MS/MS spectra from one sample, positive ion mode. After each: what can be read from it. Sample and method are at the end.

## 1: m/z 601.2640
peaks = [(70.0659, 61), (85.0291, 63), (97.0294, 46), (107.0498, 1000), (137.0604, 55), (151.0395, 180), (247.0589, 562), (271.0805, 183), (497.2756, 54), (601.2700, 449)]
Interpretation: Ion formula probably C30H42NaO11+. RT = 13.0 min.
Fragment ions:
  85.0291: C4H5O2+
  97.0294: C5H5O2+
  107.0498: C7H7O+
  137.0604: C8H9O2+
  151.0395: C8H7O3+
  247.0589: C11H12NaO5+
  271.0805: C10H16NaO7+
  601.2700: precursor

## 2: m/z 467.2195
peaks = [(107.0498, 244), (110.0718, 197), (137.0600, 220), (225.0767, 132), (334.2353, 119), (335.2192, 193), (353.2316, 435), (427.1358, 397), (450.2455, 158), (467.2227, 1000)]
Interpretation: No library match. Formula: undetermined. By mass alone: 110.0718 C5H8N3+, 107.0498 C7H7O+. RT = 13.0 min

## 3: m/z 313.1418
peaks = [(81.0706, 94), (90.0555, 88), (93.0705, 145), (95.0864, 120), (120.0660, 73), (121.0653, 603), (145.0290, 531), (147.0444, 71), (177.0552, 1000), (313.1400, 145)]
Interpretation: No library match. Candidate ion formulas, none certain: C12H26O7P+ (score 0.36, explains 75%); C17H22NaO4+ (score 0.09, explains 75%). By mass alone: 121.0653 C8H9O+, 120.0660 C4H10NO3+, 95.0864 C7H11+, 93.0705 C7H9+, 90.0555 C3H8NO2+, 81.0706 C6H9+. RT = 13.0 min

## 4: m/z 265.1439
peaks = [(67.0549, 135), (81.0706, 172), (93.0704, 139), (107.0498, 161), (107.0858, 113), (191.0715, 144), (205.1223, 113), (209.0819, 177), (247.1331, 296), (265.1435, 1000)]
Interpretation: The ion is C15H21O4+. RT = 13.0 min.
Fragment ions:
  67.0549: C5H7+
  81.0706: C6H9+
  93.0704: C7H9+
  107.0498: C7H7O+
  107.0858: C8H11+
  191.0715: C11H11O3+
  209.0819: C11H13O4+
  265.1435: precursor

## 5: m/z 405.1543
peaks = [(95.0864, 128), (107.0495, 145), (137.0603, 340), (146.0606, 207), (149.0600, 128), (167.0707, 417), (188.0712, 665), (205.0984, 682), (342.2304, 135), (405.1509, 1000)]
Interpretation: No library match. Formula: undetermined. By mass alone: 107.0495 C7H7O+, 95.0864 C7H11+. RT = 13.0 min

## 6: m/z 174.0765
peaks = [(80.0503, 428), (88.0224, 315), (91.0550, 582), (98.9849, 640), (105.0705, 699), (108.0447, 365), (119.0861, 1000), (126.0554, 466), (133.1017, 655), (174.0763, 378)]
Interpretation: Ion formula probably C7H12NO4+. RT = 13.0 min

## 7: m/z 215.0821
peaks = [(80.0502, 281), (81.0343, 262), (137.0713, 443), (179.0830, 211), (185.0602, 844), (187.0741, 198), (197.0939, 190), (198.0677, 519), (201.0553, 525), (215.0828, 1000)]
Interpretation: Ion formula probably C12H11N2O2+. RT = 13.0 min

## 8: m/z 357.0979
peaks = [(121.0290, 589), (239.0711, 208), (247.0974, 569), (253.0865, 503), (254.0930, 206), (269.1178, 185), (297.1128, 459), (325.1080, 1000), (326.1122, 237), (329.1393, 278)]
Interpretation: Likely formula C19H16O7 ([M+H]+, ion C19H17O7+). RT = 13.1 min.
Fragment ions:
  121.0290: C7H5O2+
  239.0711: C15H11O3+
  253.0865: C16H13O3+
  269.1178: C17H17O3+

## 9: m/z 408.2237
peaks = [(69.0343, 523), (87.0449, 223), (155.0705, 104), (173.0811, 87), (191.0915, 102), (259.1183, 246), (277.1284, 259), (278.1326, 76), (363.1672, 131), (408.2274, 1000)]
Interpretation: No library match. Formula: undetermined. Losses from the precursor: C2H7N to 363.1672. By mass alone: 87.0449 C4H7O2+, 69.0343 C4H5O+. RT = 13.1 min

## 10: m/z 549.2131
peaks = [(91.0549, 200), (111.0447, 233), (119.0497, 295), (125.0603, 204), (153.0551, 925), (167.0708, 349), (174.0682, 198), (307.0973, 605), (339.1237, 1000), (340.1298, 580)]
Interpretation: Ion formula probably C31H33O9+. RT = 13.1 min.
Fragment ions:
  91.0549: C7H7+
  111.0447: C6H7O2+
  119.0497: C8H7O+
  125.0603: C7H9O2+
  153.0551: C8H9O3+
  167.0708: C9H11O3+
  174.0682: C11H10O2+•
  307.0973: C19H15O4+
  339.1237: C20H19O5+

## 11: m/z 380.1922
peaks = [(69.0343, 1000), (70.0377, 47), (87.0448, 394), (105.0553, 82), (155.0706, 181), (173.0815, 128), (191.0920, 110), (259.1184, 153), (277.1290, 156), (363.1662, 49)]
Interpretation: [M+NH4]+ of C16H26O9, probably CC(O)CC(=O)OC(C)CC(=O)OC(C)CC(=O)OC(C)CC(=O)O. Class: Carboxylic acids and derivatives. RT = 13.1 min.
Structure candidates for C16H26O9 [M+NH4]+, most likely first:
  0.78 CC(O)CC(=O)OC(C)CC(=O)OC(C)CC(=O)OC(C)CC(=O)O
  0.22 not listed
Fragment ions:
  69.0343: C4H5O+
  87.0448: C4H7O2+
  105.0553: C4H9O3+
  155.0706: C8H11O3+
  173.0815: C8H13O4+
  191.0920: C8H15O5+
  259.1184: C12H19O6+
  277.1290: C12H21O7+
  363.1662: C16H27O9+

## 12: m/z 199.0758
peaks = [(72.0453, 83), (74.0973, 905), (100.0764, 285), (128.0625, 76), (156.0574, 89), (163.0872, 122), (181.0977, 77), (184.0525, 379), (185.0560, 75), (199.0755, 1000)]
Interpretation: Ion formula probably C13H11O2+. Another ion of the same compound would help confirm this. RT = 13.1 min

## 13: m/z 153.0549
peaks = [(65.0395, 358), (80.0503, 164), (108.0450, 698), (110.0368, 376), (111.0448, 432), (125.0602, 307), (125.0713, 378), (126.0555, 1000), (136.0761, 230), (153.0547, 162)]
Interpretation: Likely formula C8H8O3 ([M+H]+, ion C8H9O3+). Some main peaks are unassigned, so the spectrum may be mixed. RT = 13.1 min

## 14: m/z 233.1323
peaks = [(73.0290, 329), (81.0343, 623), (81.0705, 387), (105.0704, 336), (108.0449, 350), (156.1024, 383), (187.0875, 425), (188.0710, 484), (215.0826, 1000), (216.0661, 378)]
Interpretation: Likely formula C10H20N2O2S ([M+H]+, ion C10H21N2O2S+). A better scan would help confirm this. RT = 13.1 min.
Fragment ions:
  73.0290: C3H5O2+
  81.0343: C5H5O+
  81.0705: C6H9+
  105.0704: C8H9+
  108.0449: C6H6NO+
  156.1024: C8H14NO2+

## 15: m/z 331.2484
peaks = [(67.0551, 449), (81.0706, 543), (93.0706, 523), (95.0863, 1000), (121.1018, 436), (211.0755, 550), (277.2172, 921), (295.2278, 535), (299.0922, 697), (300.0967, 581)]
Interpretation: Likely formula C18H34O5 ([M+H]+, ion C18H35O5+). RT = 13.1 min.
Fragment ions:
  67.0551: C5H7+
  81.0706: C6H9+
  93.0706: C7H9+
  95.0863: C7H11+
  121.1018: C9H13+
  277.2172: C18H29O2+
  295.2278: C18H31O3+

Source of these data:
Organism: Cyrtopodium glutiniferum
MS platform: Q Exactive Plus
Preparation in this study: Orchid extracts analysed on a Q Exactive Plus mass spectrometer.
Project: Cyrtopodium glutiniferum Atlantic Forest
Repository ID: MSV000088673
